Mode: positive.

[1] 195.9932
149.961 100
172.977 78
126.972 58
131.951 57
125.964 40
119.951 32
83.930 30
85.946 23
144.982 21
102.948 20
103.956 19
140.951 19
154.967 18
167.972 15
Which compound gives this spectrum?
Reads as inorganic or metal-containing ion. (p = 0.80). Retention time: 8.3 min.

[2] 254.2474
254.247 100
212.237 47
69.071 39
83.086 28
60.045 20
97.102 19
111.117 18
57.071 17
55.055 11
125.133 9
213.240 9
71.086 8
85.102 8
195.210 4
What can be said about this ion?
Likely formula C16H31NO ([M+H]+, ion C16H32NO+). (p = 0.82). Retention time: 8.3 min.
Peak formulas, by exact mass: 55.055: C4H7+; 57.071: C4H9+; 60.045: C2H6NO+; 69.071: C5H9+; 71.086: C5H11+; 83.086: C6H11+; 85.102: C6H13+; 97.102: C7H13+; 111.117: C8H15+; 125.133: C9H17+; 195.210: C14H27+ (loss of C2H5NO); 212.237: C14H30N+ (loss of C2H2O); 254.247: precursor

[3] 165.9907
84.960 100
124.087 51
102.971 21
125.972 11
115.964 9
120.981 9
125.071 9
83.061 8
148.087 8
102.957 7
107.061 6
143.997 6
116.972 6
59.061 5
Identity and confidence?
Reads as inorganic or metal-containing ion. This scan alone may not settle the call. (p = 0.78). Retention time: 8.3 min.

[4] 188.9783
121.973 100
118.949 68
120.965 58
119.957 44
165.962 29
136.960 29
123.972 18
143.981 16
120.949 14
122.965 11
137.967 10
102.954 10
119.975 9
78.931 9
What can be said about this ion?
Reads as inorganic or metal-containing ion. (p = 0.80). Retention time: 8.3 min.

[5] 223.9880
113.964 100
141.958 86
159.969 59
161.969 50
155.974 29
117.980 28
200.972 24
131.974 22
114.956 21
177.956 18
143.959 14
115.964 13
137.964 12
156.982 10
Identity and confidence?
Reads as inorganic or metal-containing ion. (p = 0.80). Retention time: 8.4 min.

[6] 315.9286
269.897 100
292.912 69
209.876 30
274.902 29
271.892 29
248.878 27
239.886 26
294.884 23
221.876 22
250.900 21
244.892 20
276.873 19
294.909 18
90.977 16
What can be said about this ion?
Reads as inorganic or metal-containing ion. (p = 0.80). Retention time: 8.4 min.

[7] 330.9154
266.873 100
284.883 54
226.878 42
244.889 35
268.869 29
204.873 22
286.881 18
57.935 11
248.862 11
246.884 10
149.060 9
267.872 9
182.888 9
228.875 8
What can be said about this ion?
Reads as inorganic or metal-containing ion. (p = 0.80). Retention time: 8.4 min.

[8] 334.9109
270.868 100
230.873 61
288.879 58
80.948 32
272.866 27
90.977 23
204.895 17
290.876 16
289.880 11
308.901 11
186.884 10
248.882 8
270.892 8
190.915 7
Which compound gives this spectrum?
Reads as inorganic or metal-containing ion. (p = 0.80). Retention time: 8.4 min.

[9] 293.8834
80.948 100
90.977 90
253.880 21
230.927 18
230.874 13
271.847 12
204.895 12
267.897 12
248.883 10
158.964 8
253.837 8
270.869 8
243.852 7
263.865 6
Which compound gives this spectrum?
Reads as inorganic or metal-containing ion. (p = 0.80). Retention time: 8.4 min.

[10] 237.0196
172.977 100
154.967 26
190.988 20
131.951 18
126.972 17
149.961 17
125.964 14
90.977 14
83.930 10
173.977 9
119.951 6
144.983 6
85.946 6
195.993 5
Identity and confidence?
Reads as inorganic or metal-containing ion. (p = 0.80). Retention time: 8.4 min.

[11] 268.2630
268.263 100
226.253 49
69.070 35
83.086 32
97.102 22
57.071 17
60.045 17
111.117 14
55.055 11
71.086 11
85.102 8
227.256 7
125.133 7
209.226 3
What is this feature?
Best ion formula, uncertain: C17H34NO+. (p = 0.88). Retention time: 8.4 min.
Peak formulas, by exact mass: 55.055: C4H7+; 57.071: C4H9+; 60.045: C2H6NO+; 69.070: C5H9+; 71.086: C5H11+; 83.086: C6H11+; 85.102: C6H13+; 97.102: C7H13+; 111.117: C8H15+; 125.133: C9H17+; 209.226: C15H29+ (loss of C2H5NO); 226.253: C15H32N+ (loss of C2H2O); 268.263: precursor

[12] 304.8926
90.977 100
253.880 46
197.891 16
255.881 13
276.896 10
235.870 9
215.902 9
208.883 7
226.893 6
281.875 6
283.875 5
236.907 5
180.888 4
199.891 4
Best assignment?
Reads as inorganic or metal-containing ion. (p = 0.80). Retention time: 8.4 min.

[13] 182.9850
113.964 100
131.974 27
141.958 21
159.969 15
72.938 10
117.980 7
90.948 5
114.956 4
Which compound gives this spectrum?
Reads as inorganic or metal-containing ion. (p = 0.80). Retention time: 8.4 min.

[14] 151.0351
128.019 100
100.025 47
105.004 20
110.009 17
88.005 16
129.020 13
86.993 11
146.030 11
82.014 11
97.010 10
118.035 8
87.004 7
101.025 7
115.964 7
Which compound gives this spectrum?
Probably not a sample metabolite as such: magnesium adduct ion, MgC5H7N2O2+. (p = 0.79). Retention time: 8.4 min.

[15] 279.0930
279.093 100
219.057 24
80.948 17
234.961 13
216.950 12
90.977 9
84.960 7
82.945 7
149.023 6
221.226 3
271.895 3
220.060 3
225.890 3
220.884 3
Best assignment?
The ion is C18H16OP+. This scan alone may not settle the call. Retention time: 8.4 min.

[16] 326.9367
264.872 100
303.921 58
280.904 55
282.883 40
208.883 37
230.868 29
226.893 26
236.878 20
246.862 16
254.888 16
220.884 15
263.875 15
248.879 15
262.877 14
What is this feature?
Reads as inorganic or metal-containing ion. (p = 0.80). Retention time: 8.4 min.

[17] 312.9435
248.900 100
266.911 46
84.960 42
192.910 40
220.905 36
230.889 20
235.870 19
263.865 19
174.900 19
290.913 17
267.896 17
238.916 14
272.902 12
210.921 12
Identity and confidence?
Reads as inorganic or metal-containing ion. (p = 0.80). Retention time: 8.4 min.

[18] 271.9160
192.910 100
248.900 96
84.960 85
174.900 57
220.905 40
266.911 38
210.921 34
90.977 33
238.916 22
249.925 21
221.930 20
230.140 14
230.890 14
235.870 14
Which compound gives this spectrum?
Reads as inorganic or metal-containing ion. (p = 0.80). Retention time: 8.4 min.

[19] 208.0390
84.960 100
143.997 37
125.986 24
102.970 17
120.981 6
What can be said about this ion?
Probably not a sample metabolite as such: calcium adduct ion, CaC7H10N3O2+. (p = 0.80). Retention time: 8.4 min.

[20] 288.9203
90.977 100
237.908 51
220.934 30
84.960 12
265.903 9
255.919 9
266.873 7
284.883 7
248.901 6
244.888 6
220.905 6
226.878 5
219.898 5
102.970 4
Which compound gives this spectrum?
Reads as inorganic or metal-containing ion. (p = 0.80). Retention time: 8.4 min.

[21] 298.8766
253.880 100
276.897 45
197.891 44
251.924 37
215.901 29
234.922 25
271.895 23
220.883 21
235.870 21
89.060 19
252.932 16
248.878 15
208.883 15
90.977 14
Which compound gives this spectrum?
Reads as inorganic or metal-containing ion. (p = 0.80). Retention time: 8.4 min.

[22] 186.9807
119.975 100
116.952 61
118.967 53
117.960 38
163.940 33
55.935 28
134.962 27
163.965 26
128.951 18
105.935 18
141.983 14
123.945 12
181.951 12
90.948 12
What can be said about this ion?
Reads as inorganic or metal-containing ion. (p = 0.80). Retention time: 8.4 min.

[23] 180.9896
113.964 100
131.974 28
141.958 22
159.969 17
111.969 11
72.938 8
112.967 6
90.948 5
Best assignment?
Reads as inorganic or metal-containing ion. (p = 0.80). Retention time: 8.4 min.

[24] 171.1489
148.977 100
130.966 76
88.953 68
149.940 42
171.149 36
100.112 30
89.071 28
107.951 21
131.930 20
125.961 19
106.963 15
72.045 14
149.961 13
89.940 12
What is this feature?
Best ion formula, uncertain: C9H19N2O+. Much of the strong signal is not assigned to this ion. Retention time: 8.5 min.

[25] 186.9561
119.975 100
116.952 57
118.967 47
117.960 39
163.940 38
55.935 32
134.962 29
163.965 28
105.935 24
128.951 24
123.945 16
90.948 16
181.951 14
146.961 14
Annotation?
Reads as inorganic or metal-containing ion. (p = 0.80). Retention time: 8.5 min.

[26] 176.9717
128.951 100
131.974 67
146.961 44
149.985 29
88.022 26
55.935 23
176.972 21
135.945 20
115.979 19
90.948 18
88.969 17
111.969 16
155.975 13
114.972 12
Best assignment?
Reads as inorganic or metal-containing ion. (p = 0.80). Retention time: 8.5 min.

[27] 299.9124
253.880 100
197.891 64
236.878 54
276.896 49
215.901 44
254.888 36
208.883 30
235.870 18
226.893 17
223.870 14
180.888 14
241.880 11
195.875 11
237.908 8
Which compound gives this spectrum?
Reads as inorganic or metal-containing ion. (p = 0.80). Retention time: 8.5 min.

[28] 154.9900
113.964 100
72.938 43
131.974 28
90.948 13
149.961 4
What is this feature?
Reads as inorganic or metal-containing ion. (p = 0.80). Retention time: 8.5 min.

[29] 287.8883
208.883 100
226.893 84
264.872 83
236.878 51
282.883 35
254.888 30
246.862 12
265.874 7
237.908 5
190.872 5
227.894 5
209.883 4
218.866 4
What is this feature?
Reads as inorganic or metal-containing ion. (p = 0.80). Retention time: 8.6 min.

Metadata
Source: Homo sapiens
Acquired on: Q Exactive
Run details: material: blood plasma
Title: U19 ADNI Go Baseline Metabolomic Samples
